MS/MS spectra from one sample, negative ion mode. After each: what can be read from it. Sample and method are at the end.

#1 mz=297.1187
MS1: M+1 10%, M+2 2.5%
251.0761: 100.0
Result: Ion formula probably C11H21O9-. This scan alone may not settle the call. Elutes at 24.7 min. Energy setting: 35.

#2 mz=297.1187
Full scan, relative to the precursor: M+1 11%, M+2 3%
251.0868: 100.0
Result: Ion formula probably C11H21O9-. This scan alone may not settle the call. Much of the strong signal is not assigned to this ion. Elutes at 24.8 min. Energy setting: 35.

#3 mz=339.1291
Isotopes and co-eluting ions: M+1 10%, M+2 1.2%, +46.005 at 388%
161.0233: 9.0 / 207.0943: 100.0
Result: Ion formula probably C13H23O10-. This scan alone may not settle the call. Much of the strong signal is not assigned to this ion. Elutes at 24.9 min. Energy setting: 35.

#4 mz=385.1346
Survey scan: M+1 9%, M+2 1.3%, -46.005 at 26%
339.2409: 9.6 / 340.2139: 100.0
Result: Ion formula probably C14H25O12-. Another ion of the same compound would help confirm this. Much of the strong signal is not assigned to this ion. Elutes at 24.9 min. Energy setting: 35.

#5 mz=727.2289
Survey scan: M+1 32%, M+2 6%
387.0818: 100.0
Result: Ranked ion formulas (unconfirmed): C23H44N4O20P- (score 0.08, explains 93%). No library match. Elutes at 24.9 min. Energy setting: 35.

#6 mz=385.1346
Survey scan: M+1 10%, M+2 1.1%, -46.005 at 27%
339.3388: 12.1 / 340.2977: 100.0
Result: Ion formula probably C14H25O12-. Another ion of the same compound would help confirm this. Much of the strong signal is not assigned to this ion. Elutes at 24.9 min. Energy setting: 35.

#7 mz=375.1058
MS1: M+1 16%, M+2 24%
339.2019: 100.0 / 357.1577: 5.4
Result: Ion formula probably C13H24ClO10-. Another ion of the same compound would help confirm this. Much of the strong signal is not assigned to this ion. Elutes at 25.1 min. Energy setting: 35.

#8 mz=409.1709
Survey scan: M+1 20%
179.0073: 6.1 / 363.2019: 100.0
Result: Ion formula probably C17H29O11-. This scan alone may not settle the call. Much of the strong signal is not assigned to this ion. Elutes at 25.3 min. Energy setting: 35.

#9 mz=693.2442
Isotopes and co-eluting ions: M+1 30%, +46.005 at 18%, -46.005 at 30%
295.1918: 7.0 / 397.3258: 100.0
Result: Ranked ion formulas (unconfirmed): C30H47O14P2- (score 0.61, explains 53%). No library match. Elutes at 25.4 min. Energy setting: 35.

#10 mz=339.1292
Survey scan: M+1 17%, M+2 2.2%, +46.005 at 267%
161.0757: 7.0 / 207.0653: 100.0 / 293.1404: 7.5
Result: The ion is C13H23O10-. This scan alone may not settle the call. Elutes at 25.4 min. Energy setting: 35.

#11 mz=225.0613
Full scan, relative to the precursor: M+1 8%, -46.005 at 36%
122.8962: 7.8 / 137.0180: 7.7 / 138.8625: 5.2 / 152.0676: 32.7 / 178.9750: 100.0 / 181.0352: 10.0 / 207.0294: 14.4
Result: Ion formula probably C7H13O8-. Much of the strong signal is not assigned to this ion. Elutes at 25.4 min. Energy setting: 35.

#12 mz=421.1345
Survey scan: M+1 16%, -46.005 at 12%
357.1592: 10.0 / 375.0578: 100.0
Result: The ion is C17H25O12-. This scan alone may not settle the call. Much of the strong signal is not assigned to this ion. Elutes at 26.1 min. Energy setting: 35.

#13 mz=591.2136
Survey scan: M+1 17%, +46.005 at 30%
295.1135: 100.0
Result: Ranked ion formulas (unconfirmed): C35H31N2O7- (score 0.20, explains 51%). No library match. Elutes at 26.3 min. Energy setting: 35.

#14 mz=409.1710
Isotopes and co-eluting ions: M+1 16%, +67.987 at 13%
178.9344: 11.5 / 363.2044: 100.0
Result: Ion formula probably C17H29O11-. This scan alone may not settle the call. Much of the strong signal is not assigned to this ion. Elutes at 26.4 min. Energy setting: 35.

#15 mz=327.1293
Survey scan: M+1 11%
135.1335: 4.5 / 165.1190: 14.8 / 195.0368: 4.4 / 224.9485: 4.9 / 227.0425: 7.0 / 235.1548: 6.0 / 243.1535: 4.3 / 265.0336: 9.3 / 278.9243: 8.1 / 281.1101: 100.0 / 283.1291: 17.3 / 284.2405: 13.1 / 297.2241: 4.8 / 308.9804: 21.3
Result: Ion formula probably C12H23O10-. Another ion of the same compound would help confirm this. Much of the strong signal is not assigned to this ion. Elutes at 26.5 min. Energy setting: 35.

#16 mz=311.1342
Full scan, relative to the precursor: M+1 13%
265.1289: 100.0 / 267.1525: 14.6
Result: Ion formula probably C12H23O9-. Confidence 0.73. Elutes at 26.7 min. Energy setting: 35.
Fragment ions: 265.1289: C11H21O7- (CH2O2 lost)

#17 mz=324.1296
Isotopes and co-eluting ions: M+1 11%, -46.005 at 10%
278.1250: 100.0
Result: The ion is C12H22NO9-. Confidence 0.94. Elutes at 26.7 min. Energy setting: 35.
Fragment ions: 278.1250: C11H20NO7- (CH2O2 lost)

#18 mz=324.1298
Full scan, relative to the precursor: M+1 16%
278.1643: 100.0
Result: The ion is C12H22NO9-. This scan alone may not settle the call. Much of the strong signal is not assigned to this ion. Elutes at 26.8 min. Energy setting: 35.

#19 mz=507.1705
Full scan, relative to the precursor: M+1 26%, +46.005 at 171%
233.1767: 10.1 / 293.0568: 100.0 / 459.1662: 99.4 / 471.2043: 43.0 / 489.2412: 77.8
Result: Ion formula probably C19H30F3O12-. Another ion of the same compound would help confirm this. Much of the strong signal is not assigned to this ion. Elutes at 26.8 min. Energy setting: 35.

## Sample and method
Listed for the study as a whole: Petroselinum crispum, blank sample
Instrument: LTQ-FT (Thermo Fisher Scientific)
Sample: organism: Petroselinum crispum; cultivar: Paramount; tissue: shoot
Dataset: LC-MS analysis of parsley
